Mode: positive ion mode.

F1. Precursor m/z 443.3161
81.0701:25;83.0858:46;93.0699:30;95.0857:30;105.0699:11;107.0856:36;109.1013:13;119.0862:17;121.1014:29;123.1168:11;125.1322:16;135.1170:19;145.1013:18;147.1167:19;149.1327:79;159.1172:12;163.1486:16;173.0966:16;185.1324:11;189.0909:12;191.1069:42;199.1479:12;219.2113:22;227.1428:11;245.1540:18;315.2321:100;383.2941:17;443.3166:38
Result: Composition C28H43O4+; not identified further. A better scan would help confirm this. Confidence 0.95. tR 1148 s.
Peak formulas, by exact mass: 81.0701 C6H9+ | 83.0858 C6H11+ | 93.0699 C7H9+ | 95.0857 C7H11+ | 105.0699 C8H9+ | 107.0856 C8H11+ | 109.1013 C8H13+ | 119.0862 C9H11+ | 121.1014 C9H13+ | 123.1168 C9H15+ | 125.1322 C9H17+ | 135.1170 C10H15+ | 145.1013 C11H13+ | 147.1167 C11H15+ | 149.1327 C11H17+ | 159.1172 C12H15+ | 163.1486 C12H19+ | 173.0966 C12H13O+ | 185.1324 C14H17+ | 189.0909 C12H13O2+ | 191.1069 C12H15O2+ | 199.1479 C15H19+ | 219.2113 C16H27+ | 227.1428 C16H19O+ | 245.1540 C16H21O2+ loss of C12H22O2 | 315.2321 C21H31O2+ loss of C7H12O2 | 383.2941 C26H39O2+ loss of C2H4O2 | 443.3166 precursor

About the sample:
Organism: Fusarium culmorum
MS platform: Q-Exactive
Preparation in this study: Extracts from PDA agar plates; untargeted LC-MS/MS on a Q-Exactive.
Run details: treatment: monoculture; medium: PDA agar
Dataset: Fusarium - Serratia Interaction
